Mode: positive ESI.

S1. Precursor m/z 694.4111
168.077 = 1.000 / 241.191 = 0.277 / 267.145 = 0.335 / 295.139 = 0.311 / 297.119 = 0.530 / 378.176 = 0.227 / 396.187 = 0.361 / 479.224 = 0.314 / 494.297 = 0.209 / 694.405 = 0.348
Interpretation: Ion formula probably C33H56N7O9+. (p = 0.51). Retention 5.1 min.
Peaks:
168.077 C7H10N3O2+
241.191 C13H25N2O2+
267.145 C12H19N4O3+
396.187 C17H26N5O6+
494.297 C24H40N5O6+
694.405 C33H56N7O9+ precursor

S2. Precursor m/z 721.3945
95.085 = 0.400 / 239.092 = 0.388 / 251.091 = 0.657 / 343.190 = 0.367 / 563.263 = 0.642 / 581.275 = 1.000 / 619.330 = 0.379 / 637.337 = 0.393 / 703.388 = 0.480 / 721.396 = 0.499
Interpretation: Ion formula probably C43H53N4O6+. A better scan would help confirm this. (p = 0.73). Retention 4.9 min.
Peaks:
95.085 C7H11+
563.263 C34H35N4O4+
581.275 C34H37N4O5+
619.330 C40H45NO5+•
637.337 C38H45N4O5+ loss of C5H8O
721.396 C43H53N4O6+ precursor

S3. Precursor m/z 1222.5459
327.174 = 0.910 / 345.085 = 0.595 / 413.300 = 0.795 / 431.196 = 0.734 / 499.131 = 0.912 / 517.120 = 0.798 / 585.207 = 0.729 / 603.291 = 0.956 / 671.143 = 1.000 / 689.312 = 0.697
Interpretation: Ion formula probably C56H88NO28+. Another ion of the same compound would help confirm this. Retention 4.8 min.

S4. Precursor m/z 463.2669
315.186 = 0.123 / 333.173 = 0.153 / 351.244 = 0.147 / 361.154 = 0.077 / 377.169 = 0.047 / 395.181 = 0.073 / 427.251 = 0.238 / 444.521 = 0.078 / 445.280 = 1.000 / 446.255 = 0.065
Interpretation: Composition C26H39O7+; not identified further. A better scan would help confirm this. Some main peaks are unassigned, so the spectrum may be mixed. Retention 5.0 min.

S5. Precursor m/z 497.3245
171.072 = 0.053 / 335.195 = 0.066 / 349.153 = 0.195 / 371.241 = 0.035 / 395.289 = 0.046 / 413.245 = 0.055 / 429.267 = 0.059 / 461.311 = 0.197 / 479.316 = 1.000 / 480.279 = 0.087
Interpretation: Ion formula probably C31H45O5+. (p = 0.55). Retention 5.1 min.
Peaks:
413.245 C29H33O2+ loss of C2H12O3
479.316 C31H43O4+ loss of H2O

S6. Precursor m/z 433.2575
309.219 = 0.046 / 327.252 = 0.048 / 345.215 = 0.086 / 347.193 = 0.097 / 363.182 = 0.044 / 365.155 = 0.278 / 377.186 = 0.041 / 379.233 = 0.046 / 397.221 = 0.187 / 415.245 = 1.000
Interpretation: Ion formula probably C25H37O6+. (p = 0.55). Retention 4.8 min.
Peaks:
415.245 C25H35O5+ loss of H2O

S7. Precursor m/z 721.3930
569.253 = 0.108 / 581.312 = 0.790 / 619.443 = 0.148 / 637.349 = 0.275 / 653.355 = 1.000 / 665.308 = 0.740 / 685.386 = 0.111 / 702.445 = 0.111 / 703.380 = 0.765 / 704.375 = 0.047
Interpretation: Ion formula probably C43H53N4O6+. (p = 0.53). Retention 5.1 min.
Peaks:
569.253 C33H35N3O6+•
581.312 C35H41N4O4+
653.355 C40H49N2O6+ loss of C3H4N2
703.380 C43H51N4O5+ loss of H2O

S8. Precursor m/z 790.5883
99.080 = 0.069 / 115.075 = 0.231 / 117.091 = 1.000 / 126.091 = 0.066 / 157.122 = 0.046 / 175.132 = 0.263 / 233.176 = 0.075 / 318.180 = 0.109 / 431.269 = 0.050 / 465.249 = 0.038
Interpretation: [M+NH4]+ of C39H80O14, probably CC(O)COC(C)COC(C)COC(C)COC(C)COC(C)COC(C)COC(C)COC(C)COC(C)COC(C)COC(C)COC(C)CO. Class: Organooxygen compounds. (p = 0.73). Retention 4.9 min.
Possible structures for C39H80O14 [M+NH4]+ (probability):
CC(O)COC(C)COC(C)COC(C)COC(C)COC(C)COC(C)COC(C)COC(C)COC(C)COC(C)COC(C)COC(C)CO 0.73
not listed 0.27
Peaks:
99.080 C6H11O+
115.075 C6H11O2+
117.091 C6H13O2+
157.122 C9H17O2+
175.132 C9H19O3+
318.180 C19H26O4+•

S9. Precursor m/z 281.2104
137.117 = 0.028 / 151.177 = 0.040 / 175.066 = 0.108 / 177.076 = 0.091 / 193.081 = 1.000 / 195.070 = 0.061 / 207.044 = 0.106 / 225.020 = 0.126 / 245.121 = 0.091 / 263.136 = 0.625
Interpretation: Composition C17H29O3+; not identified further. A better scan would help confirm this. Some main peaks are unassigned, so the spectrum may be mixed. Retention 5.0 min.

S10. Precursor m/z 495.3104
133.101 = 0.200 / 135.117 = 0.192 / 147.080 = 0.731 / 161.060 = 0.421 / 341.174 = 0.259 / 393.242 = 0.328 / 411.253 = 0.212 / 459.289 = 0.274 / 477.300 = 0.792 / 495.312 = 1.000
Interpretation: Formula candidates: C31H43O5+ 0.86. Assuming C31H43O5+: main product ions: 477.300 C31H41O4+, 459.289 C31H39O3+, 411.253 C26H35O4+, 393.242 C26H33O3+, 341.174 C21H25O4+, 161.060 C10H9O2+, 147.080 C10H11O+, 135.117 C10H15+, 133.101 C10H13+. Mass differences fit H2O to 477.300, 2 H2O to 459.289. Retention 4.8 min.

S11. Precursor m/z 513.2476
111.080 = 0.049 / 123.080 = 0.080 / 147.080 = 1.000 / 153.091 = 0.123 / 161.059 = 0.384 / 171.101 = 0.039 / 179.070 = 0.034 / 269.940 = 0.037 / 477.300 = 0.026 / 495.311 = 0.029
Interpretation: Formula candidates: C29H37O8+ 0.41. By mass alone: 123.080 C8H11O+. Retention 5.0 min.

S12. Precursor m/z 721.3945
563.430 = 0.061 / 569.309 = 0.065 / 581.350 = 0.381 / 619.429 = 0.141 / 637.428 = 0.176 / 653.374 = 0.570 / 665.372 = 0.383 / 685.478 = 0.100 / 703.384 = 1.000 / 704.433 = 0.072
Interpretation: Ion formula probably C43H53N4O6+. (p = 0.74). Retention 4.9 min.
Peaks:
569.309 C34H41N4O4+
665.372 C42H51NO6+•
703.384 C43H51N4O5+ loss of H2O

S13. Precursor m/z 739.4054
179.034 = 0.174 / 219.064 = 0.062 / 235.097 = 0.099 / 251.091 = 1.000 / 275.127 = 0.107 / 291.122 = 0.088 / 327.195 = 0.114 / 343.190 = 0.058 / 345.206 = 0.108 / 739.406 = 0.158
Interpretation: Formula candidates: C42H59O11+ 0.19. Retention 4.8 min.

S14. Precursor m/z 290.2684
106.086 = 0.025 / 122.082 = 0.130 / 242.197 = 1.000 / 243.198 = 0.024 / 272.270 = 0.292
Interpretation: Ion formula probably C16H36NO3+. A better scan would help confirm this. Some main peaks are unassigned, so the spectrum may be mixed. Retention 5.1 min.

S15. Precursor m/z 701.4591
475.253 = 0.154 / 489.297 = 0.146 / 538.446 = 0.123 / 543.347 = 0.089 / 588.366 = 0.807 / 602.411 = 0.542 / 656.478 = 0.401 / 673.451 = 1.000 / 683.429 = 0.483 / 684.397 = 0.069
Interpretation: Ion formula probably C37H61N6O7+. Retention 4.9 min.

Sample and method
Source given for the study: soil microbial community
Instrument: LTQ Orbitrap Velos Pro
Study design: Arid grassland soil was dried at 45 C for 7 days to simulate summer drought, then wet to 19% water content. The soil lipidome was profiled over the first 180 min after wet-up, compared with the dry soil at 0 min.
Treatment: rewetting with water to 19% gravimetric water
Time: 180 min after wet-up
Method: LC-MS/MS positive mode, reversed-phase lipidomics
Material: arid grassland soil
Project: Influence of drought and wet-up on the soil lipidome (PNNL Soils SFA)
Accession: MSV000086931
